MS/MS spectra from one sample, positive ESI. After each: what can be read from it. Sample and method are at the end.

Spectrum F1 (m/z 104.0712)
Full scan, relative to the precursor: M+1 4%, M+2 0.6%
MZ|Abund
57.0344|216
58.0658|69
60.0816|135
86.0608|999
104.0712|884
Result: Tentatively 3-aminoisobutanoic acid, CC(CN)C(=O)O (C4H9NO2, [M+H]+). RT 10.4 min. Energy setting: 35.
Assigned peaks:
104.0712: precursor
86.0608: C4H8NO+ (H2O lost)
60.0816: C3H10N+ (CO2 lost)
58.0658: C3H8N+ (CH2O2 lost)
57.0344: C3H5O+ (CH5NO lost)
Possible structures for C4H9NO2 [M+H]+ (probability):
3-aminoisobutanoic acid, CC(CN)C(=O)O (62%)
something else (38%)

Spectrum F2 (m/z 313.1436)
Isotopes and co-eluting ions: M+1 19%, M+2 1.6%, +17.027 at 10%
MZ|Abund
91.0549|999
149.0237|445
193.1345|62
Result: [M+H]+ of C19H20O4; probably Benzyl butyl phthalate, CCCCOC(=O)c1ccccc1C(=O)OCc1ccccc1 or a near isomer. RT 10.6 min. Energy setting: 35.
Assigned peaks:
149.0237: C8H5O3+
91.0549: C7H7+
Possible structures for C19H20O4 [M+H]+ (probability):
Benzyl butyl phthalate, CCCCOC(=O)c1ccccc1C(=O)OCc1ccccc1 (86%)
something else (14%)

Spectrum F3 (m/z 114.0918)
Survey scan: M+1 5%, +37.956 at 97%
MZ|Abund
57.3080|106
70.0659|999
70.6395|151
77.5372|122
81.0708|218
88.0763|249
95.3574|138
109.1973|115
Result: Ion C6H12NO+, likely [M+H]+ of C6H11NO; structure open. RT 10.6 min. Energy setting: 35.
Assigned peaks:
88.0763: C4H10NO+ (C2H2 lost)
70.0659: C4H8N+ (C2H4O lost)
Possible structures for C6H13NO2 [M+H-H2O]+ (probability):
4-(2-Hydroxyethyl)morpholine, OCCN1CCOCC1 (10%)
something else (90%)

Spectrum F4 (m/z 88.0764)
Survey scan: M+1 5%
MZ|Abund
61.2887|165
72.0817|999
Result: Composition C4H10NO+; not identified further. A better scan would help confirm this. RT 9.9 min. Energy setting: 35.

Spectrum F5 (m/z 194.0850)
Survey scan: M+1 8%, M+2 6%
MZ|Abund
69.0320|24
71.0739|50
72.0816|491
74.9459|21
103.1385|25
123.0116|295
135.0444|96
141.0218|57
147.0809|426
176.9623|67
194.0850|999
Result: Best ion formula, uncertain: C7H16NO3S+. RT 10.4 min. Energy setting: 35.
Assigned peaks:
194.0850: precursor
123.0116: C3H7O3S+ (C4H9N lost)
72.0816: C4H10N+

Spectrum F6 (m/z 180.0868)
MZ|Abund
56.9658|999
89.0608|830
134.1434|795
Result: Best ion formula, uncertain: C6H14NO5+. A better scan would help confirm this. The spectrum may be mixed. RT 9.5 min. Energy setting: 35.

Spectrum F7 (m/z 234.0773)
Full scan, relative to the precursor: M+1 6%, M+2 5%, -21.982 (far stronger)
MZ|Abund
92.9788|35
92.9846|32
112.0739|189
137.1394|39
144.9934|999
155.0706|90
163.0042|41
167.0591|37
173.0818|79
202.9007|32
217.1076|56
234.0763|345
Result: Tentatively C[N+](C)(CCO)CCCS(=O)(=O)[O-] (C7H17NO4S, [M+Na]+). Class: Organic sulfonic acids and derivatives. RT 10.3 min. Energy setting: 35.
Assigned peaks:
234.0763: precursor
163.0042: C3H8NaO4S+ (C4H9N lost)
144.9934: C3H6NaO3S+ (C4H11NO lost)
112.0739: C4H11NNaO+
Possible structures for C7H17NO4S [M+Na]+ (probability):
C[N+](C)(CCO)CCCS(=O)(=O)[O-] (58%)
something else (42%)

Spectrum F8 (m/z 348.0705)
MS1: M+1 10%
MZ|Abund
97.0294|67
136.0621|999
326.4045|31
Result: Ion C10H15N5O7P+, likely [M+H]+ of C10H14N5O7P; structure open. RT 9.7 min. Energy setting: 35.
Assigned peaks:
97.0294: C5H5O2+
Possible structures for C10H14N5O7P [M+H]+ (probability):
adenosine 5'-monophosphate, Nc1ncnc2c1ncn2C1OC(COP(=O)(O)O)C(O)C1O (44%)
2'-Adenylic acid, Nc1ncnc2c1ncn2C1OC(CO)C(O)C1OP(=O)(O)O (7%)
something else (49%)

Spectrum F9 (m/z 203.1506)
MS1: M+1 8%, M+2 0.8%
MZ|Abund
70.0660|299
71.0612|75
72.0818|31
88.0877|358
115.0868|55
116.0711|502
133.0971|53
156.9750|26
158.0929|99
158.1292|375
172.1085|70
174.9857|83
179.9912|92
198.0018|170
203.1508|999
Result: Tentatively Symmetric dimethylarginine, CN=C(NC)NCCCC(N)C(=O)O (C8H18N4O2, [M+H]+). Class: Carboxylic acids and derivatives. RT 10.2 min. Energy setting: 35.
Assigned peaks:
203.1508: precursor
172.1085: C7H14N3O2+ (CH5N lost)
158.1292: C7H16N3O+ (CH3NO lost)
158.0929: C6H12N3O2+ (C2H7N lost)
133.0971: C5H13N2O2+ (C3H6N2 lost)
116.0711: C5H10NO2+ (C3H9N3 lost)
115.0868: C5H11N2O+ (C3H8N2O lost)
88.0877: C3H10N3+
72.0818: C4H10N+
71.0612: C3H7N2+
70.0660: C4H8N+
Possible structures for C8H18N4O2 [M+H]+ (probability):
Symmetric dimethylarginine, CN=C(NC)NCCCC(N)C(=O)O (52%)
N,N-dimethylarginine, [H]N=C(NCCCC(N)C(=O)O)N(C)C (12%)
something else (36%)

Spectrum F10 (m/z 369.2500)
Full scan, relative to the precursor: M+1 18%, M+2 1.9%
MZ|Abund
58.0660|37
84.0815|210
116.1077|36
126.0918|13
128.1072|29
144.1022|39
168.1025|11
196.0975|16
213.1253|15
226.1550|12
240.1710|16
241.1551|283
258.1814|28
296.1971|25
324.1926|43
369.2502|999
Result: Best ion formula, uncertain: C18H33N4O4+. RT 10.6 min. Energy setting: 35.
Assigned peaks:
369.2502: precursor
324.1926: C16H26N3O4+ (C2H7N lost)
296.1971: C15H26N3O3+ (C3H7NO lost)
258.1814: C12H24N3O3+
241.1551: C12H21N2O3+
240.1710: C12H22N3O2+
226.1550: C11H20N3O2+
213.1253: C10H17N2O3+
196.0975: C10H14NO3+
144.1022: C7H14NO2+
128.1072: C7H14NO+
126.0918: C7H12NO+
116.1077: C6H14NO+
84.0815: C5H10N+
58.0660: C3H8N+

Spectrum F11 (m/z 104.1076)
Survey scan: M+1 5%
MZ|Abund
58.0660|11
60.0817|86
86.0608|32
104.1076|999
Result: [M]+ of C5H14NO, probably Choline, C[N+](C)(C)CCO. Class: Organonitrogen compounds. RT 9.8 min. Energy setting: 35.
Assigned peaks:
104.1076: precursor
60.0817: C3H10N+ protonated trimethylamine
58.0660: C3H8N+ dimethyliminium
Possible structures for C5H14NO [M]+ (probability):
Choline, C[N+](C)(C)CCO (89%)
something else (11%)

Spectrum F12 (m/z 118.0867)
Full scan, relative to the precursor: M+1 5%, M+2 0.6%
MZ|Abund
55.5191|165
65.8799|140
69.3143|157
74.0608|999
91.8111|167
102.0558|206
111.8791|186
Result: Composition C5H12NO2+; not identified further. RT 10.8 min. Energy setting: 35.
Assigned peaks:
102.0558: C4H8NO2+ (CH4 lost)
74.0608: C3H8NO+ (C2H4O lost)

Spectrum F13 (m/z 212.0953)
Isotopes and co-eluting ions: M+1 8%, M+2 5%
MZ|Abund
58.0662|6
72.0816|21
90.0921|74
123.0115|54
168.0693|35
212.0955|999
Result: Composition C7H18NO4S+; not identified further. Class: Organic sulfonic acids and derivatives. RT 9.7 min. Energy setting: 35.
Assigned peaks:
212.0955: precursor
168.0693: C5H14NO3S+ (C2H4O lost)
123.0115: C3H7O3S+ (C4H11NO lost)
90.0921: C4H12NO+
72.0816: C4H10N+
58.0662: C3H8N+
Possible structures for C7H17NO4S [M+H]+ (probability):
C[N+](C)(CCO)CCCS(=O)(=O)[O-] (30%)
something else (70%)

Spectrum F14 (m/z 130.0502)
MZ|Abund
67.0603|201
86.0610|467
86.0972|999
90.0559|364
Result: Best ion formula, uncertain: C5H8NO3+. A better scan would help confirm this. Much of the strong signal is not assigned to this ion. The spectrum may be mixed. RT 10.7 min. Energy setting: 35.

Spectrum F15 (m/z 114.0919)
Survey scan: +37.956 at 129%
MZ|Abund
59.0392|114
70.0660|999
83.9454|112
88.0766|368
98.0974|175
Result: Ion C6H12NO+, likely [M+H]+ of C6H11NO; structure open. RT 9.8 min. Energy setting: 35.
Assigned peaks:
88.0766: C4H10NO+ (C2H2 lost)
70.0660: C4H8N+ (C2H4O lost)
Possible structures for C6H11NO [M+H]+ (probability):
2,4,5-trimethyl-2,5-dihydro-1,3-oxazole, CC1=NC(C)OC1C (14%)
something else (86%)

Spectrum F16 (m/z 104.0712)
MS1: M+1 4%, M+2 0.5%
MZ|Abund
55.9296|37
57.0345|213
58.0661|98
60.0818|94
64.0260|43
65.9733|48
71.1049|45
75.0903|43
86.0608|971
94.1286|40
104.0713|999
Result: Tentatively 3-aminoisobutanoic acid, CC(CN)C(=O)O (C4H9NO2, [M+H]+). RT 10.7 min. Energy setting: 35.
Assigned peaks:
104.0713: precursor
86.0608: C4H8NO+ (H2O lost)
60.0818: C3H10N+ (CO2 lost)
58.0661: C3H8N+ (CH2O2 lost)
57.0345: C3H5O+ (CH5NO lost)
Possible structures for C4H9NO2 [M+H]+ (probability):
3-aminoisobutanoic acid, CC(CN)C(=O)O (61%)
something else (39%)

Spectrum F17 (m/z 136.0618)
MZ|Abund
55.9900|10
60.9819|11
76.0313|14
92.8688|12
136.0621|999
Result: Best ion formula, uncertain: C5H6N5+. The spectrum may be mixed. RT 9.8 min. Energy setting: 35.

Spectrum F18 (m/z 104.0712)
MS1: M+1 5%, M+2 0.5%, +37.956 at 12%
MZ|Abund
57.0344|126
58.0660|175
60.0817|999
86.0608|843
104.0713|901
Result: [M+H]+ of C4H9NO2, probably 3-aminoisobutanoic acid, CC(CN)C(=O)O. Class: Carboxylic acids and derivatives. RT 10.0 min. Energy setting: 35.
Assigned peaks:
104.0713: precursor
86.0608: C4H8NO+ (H2O lost)
60.0817: C3H10N+ (CO2 lost)
58.0660: C3H8N+ (CH2O2 lost)
57.0344: C3H5O+ (CH5NO lost)
Possible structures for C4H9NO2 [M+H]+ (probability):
3-aminoisobutanoic acid, CC(CN)C(=O)O (73%)
something else (27%)

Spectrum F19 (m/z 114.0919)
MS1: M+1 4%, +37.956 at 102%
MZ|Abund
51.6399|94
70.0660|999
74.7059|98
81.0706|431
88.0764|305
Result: Ion C6H12NO+, likely [M+H]+ of C6H11NO; structure open. RT 10.2 min. Energy setting: 35.
Assigned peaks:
88.0764: C4H10NO+ (C2H2 lost)
70.0660: C4H8N+ (C2H4O lost)
Possible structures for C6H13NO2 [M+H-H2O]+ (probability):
4-(2-Hydroxyethyl)morpholine, OCCN1CCOCC1 (10%)
something else (90%)

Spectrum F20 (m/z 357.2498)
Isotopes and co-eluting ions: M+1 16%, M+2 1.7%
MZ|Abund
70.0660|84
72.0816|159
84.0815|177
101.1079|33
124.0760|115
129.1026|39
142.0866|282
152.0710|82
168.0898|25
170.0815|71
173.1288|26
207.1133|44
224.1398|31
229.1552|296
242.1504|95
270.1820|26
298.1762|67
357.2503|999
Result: Best ion formula, uncertain: C17H33N4O4+. The call may need more than this one scan. RT 10.7 min. Energy setting: 35.
Assigned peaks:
357.2503: precursor
298.1762: C14H24N3O4+ (C3H9N lost)
270.1820: C13H24N3O3+ (C4H9NO lost)
242.1504: C11H20N3O3+
229.1552: C11H21N2O3+
224.1398: C11H18N3O2+
173.1288: C8H17N2O2+
170.0815: C8H12NO3+
152.0710: C8H10NO2+
142.0866: C7H12NO2+
129.1026: C6H13N2O+
124.0760: C7H10NO+
101.1079: C5H13N2+
84.0815: C5H10N+
72.0816: C4H10N+
70.0660: C4H8N+

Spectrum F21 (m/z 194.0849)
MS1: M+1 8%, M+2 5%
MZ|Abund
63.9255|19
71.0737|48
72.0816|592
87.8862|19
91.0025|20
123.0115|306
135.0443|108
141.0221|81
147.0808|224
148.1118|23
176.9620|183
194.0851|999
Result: Best ion formula, uncertain: C7H16NO3S+. RT 9.6 min. Energy setting: 35.
Assigned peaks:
194.0851: precursor
123.0115: C3H7O3S+ (C4H9N lost)
72.0816: C4H10N+

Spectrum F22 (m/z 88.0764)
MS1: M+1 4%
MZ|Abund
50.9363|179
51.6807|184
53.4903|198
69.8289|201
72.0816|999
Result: Composition C4H10NO+; not identified further. A better scan would help confirm this. RT 10.2 min. Energy setting: 35.

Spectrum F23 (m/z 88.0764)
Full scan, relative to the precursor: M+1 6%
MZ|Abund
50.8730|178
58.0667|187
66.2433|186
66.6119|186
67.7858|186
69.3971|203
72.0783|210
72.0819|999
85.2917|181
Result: Composition C4H10NO+; not identified further. A better scan would help confirm this. Much of the strong signal is not assigned to this ion. RT 10.6 min. Energy setting: 35.

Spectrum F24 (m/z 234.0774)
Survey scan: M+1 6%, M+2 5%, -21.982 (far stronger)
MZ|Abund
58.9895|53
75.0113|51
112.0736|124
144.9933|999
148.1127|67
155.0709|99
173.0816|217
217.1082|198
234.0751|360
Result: Tentatively C[N+](C)(CCO)CCCS(=O)(=O)[O-] (C7H17NO4S, [M+Na]+). Class: Organic sulfonic acids and derivatives. RT 10.7 min. Energy setting: 35.
Assigned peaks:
144.9933: C3H6NaO3S+ (C4H11NO lost)
112.0736: C4H11NNaO+
Possible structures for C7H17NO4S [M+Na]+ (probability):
C[N+](C)(CCO)CCCS(=O)(=O)[O-] (59%)
something else (41%)

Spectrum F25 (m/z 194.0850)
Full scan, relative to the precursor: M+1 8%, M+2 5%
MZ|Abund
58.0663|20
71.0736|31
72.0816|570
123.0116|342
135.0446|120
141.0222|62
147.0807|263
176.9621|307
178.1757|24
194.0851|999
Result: Best ion formula, uncertain: C7H16NO3S+. RT 10.8 min. Energy setting: 35.
Assigned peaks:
194.0851: precursor
123.0116: C3H7O3S+ (C4H9N lost)
72.0816: C4H10N+

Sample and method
Organism: Mus musculus
Instrument: Thermo Q Exactive Orbitrap
Material: fetal heart
Health: diabetic pregnancy (hyperglycemic)
Genotype: Akita diabetic dam
Treatment: 13C-glucose infusion of dam for 3 hours
Time: embryonic day 12
Dataset: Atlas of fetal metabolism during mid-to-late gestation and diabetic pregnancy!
